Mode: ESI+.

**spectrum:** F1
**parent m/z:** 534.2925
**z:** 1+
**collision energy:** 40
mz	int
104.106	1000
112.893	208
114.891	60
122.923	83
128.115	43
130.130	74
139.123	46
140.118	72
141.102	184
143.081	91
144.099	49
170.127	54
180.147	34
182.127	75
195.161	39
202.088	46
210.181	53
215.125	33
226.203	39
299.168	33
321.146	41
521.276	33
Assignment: Ion formula probably C24H50KNO7P+. Another ion of the same compound would help confirm this. Elutes at 5.0 min.
Peaks:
- m/z 104.106 C5H14NO+

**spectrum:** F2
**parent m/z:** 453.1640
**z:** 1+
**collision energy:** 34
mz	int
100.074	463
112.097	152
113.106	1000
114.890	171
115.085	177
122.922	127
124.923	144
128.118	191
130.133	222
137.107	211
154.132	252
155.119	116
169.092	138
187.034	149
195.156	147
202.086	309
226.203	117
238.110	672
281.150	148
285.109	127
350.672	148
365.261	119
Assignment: Ion formula probably C24H30KO6+. Another ion of the same compound would help confirm this. Some main peaks are unassigned, so the spectrum may be mixed. Elutes at 4.8 min.

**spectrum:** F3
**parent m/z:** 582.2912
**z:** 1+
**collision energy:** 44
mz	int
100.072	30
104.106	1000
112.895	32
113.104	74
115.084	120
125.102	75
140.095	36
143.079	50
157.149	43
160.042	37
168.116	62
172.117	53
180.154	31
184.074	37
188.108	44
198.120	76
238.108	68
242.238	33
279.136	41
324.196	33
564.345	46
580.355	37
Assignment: Ion formula probably C28H50KNO7P+. Another ion of the same compound would help confirm this. Elutes at 4.5 min.
Peaks:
- m/z 279.136 C19H19O2+
- m/z 104.106 C5H14NO+

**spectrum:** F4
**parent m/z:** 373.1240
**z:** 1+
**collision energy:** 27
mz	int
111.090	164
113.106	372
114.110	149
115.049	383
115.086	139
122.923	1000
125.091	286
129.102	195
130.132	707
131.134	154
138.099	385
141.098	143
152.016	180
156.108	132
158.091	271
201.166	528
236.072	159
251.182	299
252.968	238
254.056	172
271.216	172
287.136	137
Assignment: Low-mass fragments fit 130.132 C6H16N3+, 115.086 C5H11N2O+, 115.049 C4H7N2O2+, 113.106 C6H13N2+. Elutes at 4.8 min.

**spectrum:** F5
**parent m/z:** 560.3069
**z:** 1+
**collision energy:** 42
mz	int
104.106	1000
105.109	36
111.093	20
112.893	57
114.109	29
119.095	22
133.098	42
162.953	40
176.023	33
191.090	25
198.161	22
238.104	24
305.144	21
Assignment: Ion formula probably C26H52KNO7P+. Another ion of the same compound would help confirm this. Elutes at 4.2 min.
Peaks:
- m/z 104.106 C5H14NO+

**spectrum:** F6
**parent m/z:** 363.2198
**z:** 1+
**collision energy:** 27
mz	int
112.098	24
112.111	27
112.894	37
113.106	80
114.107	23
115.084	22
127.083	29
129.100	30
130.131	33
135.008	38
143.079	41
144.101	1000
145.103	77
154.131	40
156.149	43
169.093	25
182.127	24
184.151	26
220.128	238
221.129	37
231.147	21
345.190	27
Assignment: Low-mass fragments fit 144.101 C7H14NO2+, 113.106 C6H13N2+. Elutes at 5.0 min.

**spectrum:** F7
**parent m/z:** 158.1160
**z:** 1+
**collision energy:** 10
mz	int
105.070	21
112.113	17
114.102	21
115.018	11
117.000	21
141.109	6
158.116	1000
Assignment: Ion formula probably C8H16NO2+. This scan alone may not settle the call. Elutes at 4.5 min.

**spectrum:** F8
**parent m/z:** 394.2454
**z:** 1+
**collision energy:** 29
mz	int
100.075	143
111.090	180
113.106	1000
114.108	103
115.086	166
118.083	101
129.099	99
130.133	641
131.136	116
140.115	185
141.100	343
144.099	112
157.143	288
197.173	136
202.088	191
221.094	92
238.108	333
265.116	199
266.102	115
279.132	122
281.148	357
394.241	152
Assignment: Low-mass fragments fit 157.143 C7H17N4+, 130.133 C6H16N3+, 115.086 C5H11N2O+, 113.106 C6H13N2+, 100.075 C5H10NO+. Elutes at 5.0 min.

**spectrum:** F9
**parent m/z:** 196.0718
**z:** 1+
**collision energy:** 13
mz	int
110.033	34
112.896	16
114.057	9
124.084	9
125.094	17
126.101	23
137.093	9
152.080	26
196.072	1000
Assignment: Ion formula probably C8H15KNO2+. Another ion of the same compound would help confirm this. Elutes at 4.5 min.

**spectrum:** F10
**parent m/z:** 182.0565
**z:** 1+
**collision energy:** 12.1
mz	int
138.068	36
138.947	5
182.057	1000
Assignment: Composition C7H13KNO2+; not identified further. Another ion of the same compound would help confirm this. Elutes at 4.9 min.

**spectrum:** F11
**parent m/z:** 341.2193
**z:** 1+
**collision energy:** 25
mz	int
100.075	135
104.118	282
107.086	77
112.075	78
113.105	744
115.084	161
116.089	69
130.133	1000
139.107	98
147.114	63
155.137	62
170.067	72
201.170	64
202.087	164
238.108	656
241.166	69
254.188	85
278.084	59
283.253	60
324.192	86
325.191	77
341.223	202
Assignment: Low-mass fragments fit 130.133 C6H16N3+, 112.075 C6H10NO+, 100.075 C5H10NO+. Elutes at 4.2 min.

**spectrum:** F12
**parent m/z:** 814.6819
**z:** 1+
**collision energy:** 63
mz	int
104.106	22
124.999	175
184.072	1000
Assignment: Probably SM 42:2;O2, C47H93N2O6P, as [M+H]+. What was isolated is the M+1 isotope of that ion. Elutes at 4.2 min.

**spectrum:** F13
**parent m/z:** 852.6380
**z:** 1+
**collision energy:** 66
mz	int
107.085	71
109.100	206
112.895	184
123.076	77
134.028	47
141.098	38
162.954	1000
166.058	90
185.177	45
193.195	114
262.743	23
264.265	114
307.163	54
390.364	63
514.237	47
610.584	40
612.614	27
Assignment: Low-mass fragments fit 109.100 C8H13+, 107.085 C8H11+. Elutes at 4.2 min.

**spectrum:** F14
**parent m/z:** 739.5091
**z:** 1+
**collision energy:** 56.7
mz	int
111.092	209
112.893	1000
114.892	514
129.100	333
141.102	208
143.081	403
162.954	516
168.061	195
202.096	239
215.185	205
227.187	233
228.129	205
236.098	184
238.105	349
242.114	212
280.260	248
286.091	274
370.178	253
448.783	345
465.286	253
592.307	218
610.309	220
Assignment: Ion formula probably C39H77KN2O6P+. Another ion of the same compound would help confirm this. Elutes at 4.3 min.

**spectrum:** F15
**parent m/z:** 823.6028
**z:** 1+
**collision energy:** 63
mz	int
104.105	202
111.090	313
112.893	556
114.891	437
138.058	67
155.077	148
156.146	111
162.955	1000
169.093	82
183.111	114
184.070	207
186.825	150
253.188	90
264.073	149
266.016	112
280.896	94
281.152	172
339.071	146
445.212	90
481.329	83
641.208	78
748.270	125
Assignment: Ion formula probably C45H89KN2O6P+. Another ion of the same compound would help confirm this. Elutes at 4.2 min.

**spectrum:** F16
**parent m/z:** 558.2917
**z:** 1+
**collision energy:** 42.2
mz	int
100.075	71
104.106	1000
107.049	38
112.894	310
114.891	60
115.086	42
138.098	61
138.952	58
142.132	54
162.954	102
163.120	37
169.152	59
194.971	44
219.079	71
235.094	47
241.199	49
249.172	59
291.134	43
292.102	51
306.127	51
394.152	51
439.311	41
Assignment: Ion formula probably C26H50KNO7P+. Another ion of the same compound would help confirm this. Elutes at 4.2 min.
Peaks:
- m/z 235.094 C13H15O4+
- m/z 219.079 C16H11O+
- m/z 162.954 C2H5KO4P+
- m/z 104.106 C5H14NO+
- m/z 100.075 C5H10NO+

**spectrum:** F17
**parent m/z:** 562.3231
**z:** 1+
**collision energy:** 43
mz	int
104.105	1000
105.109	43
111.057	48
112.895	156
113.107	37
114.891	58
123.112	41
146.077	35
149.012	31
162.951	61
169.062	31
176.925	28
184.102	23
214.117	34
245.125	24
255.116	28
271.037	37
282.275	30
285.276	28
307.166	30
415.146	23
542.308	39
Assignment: A weak lead: LPC 18:0, C26H54NO7P, [M+K]+. Another ion of the same compound would help confirm this. Elutes at 4.2 min.
Peaks:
- m/z 104.105 C5H14NO+

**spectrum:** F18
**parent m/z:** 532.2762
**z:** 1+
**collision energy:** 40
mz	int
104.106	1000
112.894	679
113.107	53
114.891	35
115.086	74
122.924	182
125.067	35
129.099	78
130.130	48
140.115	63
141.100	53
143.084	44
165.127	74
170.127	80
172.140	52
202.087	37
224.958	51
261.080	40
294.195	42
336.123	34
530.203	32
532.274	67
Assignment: Low-mass fragments fit 170.127 C8H16N3O+, 104.106 C5H14NO+. Often a marker: 104.106 (choline); isomers are possible. Elutes at 4.7 min.

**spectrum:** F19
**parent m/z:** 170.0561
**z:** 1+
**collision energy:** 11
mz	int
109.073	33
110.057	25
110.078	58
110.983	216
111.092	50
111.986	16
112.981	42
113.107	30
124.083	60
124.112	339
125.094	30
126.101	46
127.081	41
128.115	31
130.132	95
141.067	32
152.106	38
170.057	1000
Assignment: Precursor loses C3H9N to 110.983. Elutes at 4.8 min.

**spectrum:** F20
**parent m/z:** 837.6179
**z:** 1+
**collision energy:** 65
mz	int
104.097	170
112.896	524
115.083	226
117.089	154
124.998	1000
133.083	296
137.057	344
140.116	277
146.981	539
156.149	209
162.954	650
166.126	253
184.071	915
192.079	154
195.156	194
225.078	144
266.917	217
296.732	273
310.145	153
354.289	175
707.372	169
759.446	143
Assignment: A weak lead: SM 41:2;O2, C46H91N2O6P, [M+K]+. Another ion of the same compound would help confirm this. Elutes at 4.3 min.
Peaks:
- m/z 192.079 C14H10N+
- m/z 162.954 C2H5KO4P+
- m/z 137.057 C8H9O2+
- m/z 117.089 C6H13O2+

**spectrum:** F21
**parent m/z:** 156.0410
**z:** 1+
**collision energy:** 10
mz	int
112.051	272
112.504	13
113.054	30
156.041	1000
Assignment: Composition C3H11NO4P+; not identified further. This scan alone may not settle the call. Elutes at 5.1 min.

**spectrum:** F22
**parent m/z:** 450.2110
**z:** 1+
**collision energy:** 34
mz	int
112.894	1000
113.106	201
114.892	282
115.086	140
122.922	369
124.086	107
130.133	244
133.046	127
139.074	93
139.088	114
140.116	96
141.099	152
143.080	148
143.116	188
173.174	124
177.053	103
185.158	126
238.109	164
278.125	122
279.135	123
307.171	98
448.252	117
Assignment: Low-mass fragments fit 173.174 C8H21N4+, 143.080 C6H11N2O2+, 139.074 C8H11O2+, 124.086 C6H10N3+, 115.086 C5H11N2O+, 113.106 C6H13N2+. Elutes at 4.8 min.

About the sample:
Source: Homo sapiens
Acquired on: Agilent 6550 QTOF
Run details: material: follicular fluid; method: HILIC positive mode; clinical group: unexplained infertility; fertility status: UI; sample source: Follicular fluid
Title: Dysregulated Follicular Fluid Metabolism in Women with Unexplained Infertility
